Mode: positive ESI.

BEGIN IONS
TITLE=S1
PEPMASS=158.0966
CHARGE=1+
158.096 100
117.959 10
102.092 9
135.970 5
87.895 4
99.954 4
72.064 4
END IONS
Reads as inorganic or metal-containing ion. This scan alone may not settle the call. RT 3.1 min.

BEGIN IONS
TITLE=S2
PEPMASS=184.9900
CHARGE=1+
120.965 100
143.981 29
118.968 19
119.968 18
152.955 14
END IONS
Reads as inorganic or metal-containing ion. RT 3.1 min.

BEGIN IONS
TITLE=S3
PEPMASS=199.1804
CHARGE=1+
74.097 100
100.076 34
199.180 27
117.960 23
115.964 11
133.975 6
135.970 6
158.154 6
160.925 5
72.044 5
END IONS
Likely formula C11H22N2O ([M+H]+, ion C11H23N2O+). Class: Organic carbonic acids and derivatives. RT 3.2 min.
Peak formulas, by exact mass: 199.180: C11H23N2O+ (precursor); 158.154: C9H20NO+ (C2H3N lost); 100.076: C5H10NO+ (C6H13N lost); 74.097: C4H12N+; 72.044: C3H6NO+
Possible structures for C11H22N2O [M+H]+ (probability): 3-cyclohexyl-1,1-diethylurea, CCN(CC)C(=O)NC1CCCCC1 0.30; none of these 0.70

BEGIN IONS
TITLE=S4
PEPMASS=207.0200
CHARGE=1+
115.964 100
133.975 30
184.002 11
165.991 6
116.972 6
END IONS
Reads as inorganic or metal-containing ion. This scan alone may not settle the call. RT 3.3 min.

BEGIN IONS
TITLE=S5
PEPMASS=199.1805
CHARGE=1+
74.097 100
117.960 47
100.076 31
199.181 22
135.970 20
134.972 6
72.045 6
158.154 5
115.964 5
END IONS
Likely formula C11H22N2O ([M+H]+, ion C11H23N2O+). Class: Organic carbonic acids and derivatives. RT 2.6 min.
Peak formulas, by exact mass: 199.181: C11H23N2O+ (precursor); 158.154: C9H20NO+ (C2H3N lost); 100.076: C5H10NO+ (C6H13N lost); 74.097: C4H12N+; 72.045: C3H6NO+
Possible structures for C11H22N2O [M+H]+ (probability): 3-cyclohexyl-1,1-diethylurea, CCN(CC)C(=O)NC1CCCCC1 0.30; none of these 0.70

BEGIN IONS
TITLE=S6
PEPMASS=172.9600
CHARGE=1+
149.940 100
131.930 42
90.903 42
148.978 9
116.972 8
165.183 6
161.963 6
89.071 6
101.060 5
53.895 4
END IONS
Reads as inorganic or metal-containing ion. RT 3.0 min.

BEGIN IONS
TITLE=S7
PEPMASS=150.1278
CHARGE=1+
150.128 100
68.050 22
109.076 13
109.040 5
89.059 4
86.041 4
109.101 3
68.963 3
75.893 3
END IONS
Composition C10H16N+; not identified further. RT 2.8 min.

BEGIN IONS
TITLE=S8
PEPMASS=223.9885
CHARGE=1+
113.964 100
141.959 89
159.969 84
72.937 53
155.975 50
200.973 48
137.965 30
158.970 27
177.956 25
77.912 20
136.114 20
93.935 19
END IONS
Reads as inorganic or metal-containing ion. RT 2.7 min.

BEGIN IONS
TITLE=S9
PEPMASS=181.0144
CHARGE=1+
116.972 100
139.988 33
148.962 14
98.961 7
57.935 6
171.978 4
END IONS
Reads as inorganic or metal-containing ion. RT 3.1 min.

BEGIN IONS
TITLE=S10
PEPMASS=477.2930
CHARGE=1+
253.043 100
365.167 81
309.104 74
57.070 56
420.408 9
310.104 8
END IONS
Ion formula probably C28H43FO3P+. RT 3.1 min.
Peak formulas, by exact mass: 365.167: C20H27FO3P+; 309.104: C16H19FO3P+; 253.043: C12H11FO3P+; 57.070: C4H9+
Possible structures for C28H42FO3P [M+H]+ (probability): CC(C)(C)c1ccc(OP(=O)(F)Oc2ccc(C(C)(C)C)cc2C(C)(C)C)c(C(C)(C)C)c1 0.32; none of these 0.68

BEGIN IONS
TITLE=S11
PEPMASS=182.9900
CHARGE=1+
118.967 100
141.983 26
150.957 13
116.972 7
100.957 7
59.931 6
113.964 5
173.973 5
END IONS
Reads as inorganic or metal-containing ion. RT 2.7 min.

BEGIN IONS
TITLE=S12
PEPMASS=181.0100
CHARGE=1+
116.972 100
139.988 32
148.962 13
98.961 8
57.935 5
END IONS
Reads as inorganic or metal-containing ion. RT 3.3 min.

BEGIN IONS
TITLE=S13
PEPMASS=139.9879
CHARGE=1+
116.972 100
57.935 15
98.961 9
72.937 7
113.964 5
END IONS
Reads as inorganic or metal-containing ion. RT 3.3 min.

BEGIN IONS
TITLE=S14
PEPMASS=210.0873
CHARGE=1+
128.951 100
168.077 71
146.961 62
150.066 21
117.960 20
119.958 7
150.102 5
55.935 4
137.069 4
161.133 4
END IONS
Likely formula C9H11N3O3 ([M+H]+, ion C9H12N3O3+). Much of the strong signal is not assigned to this ion. RT 3.1 min.

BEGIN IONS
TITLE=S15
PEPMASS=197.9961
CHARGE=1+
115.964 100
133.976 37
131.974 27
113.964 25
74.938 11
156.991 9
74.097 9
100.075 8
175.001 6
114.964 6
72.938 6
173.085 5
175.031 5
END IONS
Reads as inorganic or metal-containing ion. RT 3.2 min.

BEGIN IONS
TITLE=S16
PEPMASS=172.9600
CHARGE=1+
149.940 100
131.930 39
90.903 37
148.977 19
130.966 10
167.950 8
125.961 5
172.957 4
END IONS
Reads as inorganic or metal-containing ion. RT 2.7 min.

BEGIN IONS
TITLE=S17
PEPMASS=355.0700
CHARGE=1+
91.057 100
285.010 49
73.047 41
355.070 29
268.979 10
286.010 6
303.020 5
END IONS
Reads as siloxane background ion. RT 2.8 min.

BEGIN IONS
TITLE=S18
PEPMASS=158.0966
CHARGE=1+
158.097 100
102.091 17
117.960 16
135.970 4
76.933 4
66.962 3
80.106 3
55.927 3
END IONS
Reads as inorganic or metal-containing ion. This scan alone may not settle the call. RT 2.7 min.

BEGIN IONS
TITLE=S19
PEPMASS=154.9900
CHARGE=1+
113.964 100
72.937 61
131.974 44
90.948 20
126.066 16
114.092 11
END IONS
Reads as inorganic or metal-containing ion. RT 3.3 min.

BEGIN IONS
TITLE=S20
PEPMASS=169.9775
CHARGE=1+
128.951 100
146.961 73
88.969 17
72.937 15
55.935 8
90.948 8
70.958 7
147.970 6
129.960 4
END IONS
Reads as inorganic or metal-containing ion. RT 2.6 min.

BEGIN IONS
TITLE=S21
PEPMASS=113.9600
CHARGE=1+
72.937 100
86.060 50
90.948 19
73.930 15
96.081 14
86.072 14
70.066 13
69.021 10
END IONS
Reads as inorganic or metal-containing ion. This scan alone may not settle the call. RT 3.1 min.

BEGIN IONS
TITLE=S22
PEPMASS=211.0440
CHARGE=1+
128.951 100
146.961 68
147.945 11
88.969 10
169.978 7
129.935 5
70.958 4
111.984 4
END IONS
Reads as inorganic or metal-containing ion. RT 2.6 min.

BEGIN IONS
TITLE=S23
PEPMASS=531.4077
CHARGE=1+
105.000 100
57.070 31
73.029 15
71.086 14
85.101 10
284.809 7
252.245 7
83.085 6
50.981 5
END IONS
Likely CCCCCCCCCCCCOC(=O)CCSCCC(=O)OCCCCCCC(O)CCCCC or a close isomer (C30H58O5S, [M+H]+). Class: Carboxylic acids and derivatives. RT 3.3 min.
Peak formulas, by exact mass: 105.000: C3H5O2S+; 85.101: C6H13+; 83.085: C6H11+; 73.029: C3H5O2+; 71.086: C5H11+; 57.070: C4H9+
Possible structures for C30H58O5S [M+H]+ (probability): Didodecyl 3,3'-sulphinylbispropionate, CCCCCCCCCCCCOC(=O)CC[S+]([O-])CCC(=O)OCCCCCCCCCCCC 0.30; CCCCCCCCCCCCOC(=O)CCSCCC(=O)OCCCCCCC(O)CCCCC 0.05; CCCCCCCCCCCCOC(=O)CCSCC(O)C(=O)OCCCCCCCCCCCC 0.04; CC(C)CCCCCCCCCOC(=O)CC[S+]([O-])CCC(=O)OCCCCCCCCCC(C)C (in silico) 0.03; CCCCCCCCCCCCOC(=O)CCSCCC(=O)OCCCCCCCCCCCCO (in silico) 0.03; none of these 0.55

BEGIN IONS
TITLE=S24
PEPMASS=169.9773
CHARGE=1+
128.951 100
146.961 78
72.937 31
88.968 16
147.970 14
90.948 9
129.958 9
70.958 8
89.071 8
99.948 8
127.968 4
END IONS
Reads as inorganic or metal-containing ion. RT 3.1 min.

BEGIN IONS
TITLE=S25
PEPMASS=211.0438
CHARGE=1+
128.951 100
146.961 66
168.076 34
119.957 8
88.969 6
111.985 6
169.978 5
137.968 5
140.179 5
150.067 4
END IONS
Reads as inorganic or metal-containing ion. RT 3.3 min.

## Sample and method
Instrument: Q Exactive
Sample: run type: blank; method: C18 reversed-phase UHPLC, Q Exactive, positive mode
Project: SEED - Rat Cecum
Keywords: SEED, CMI, rat, cecum
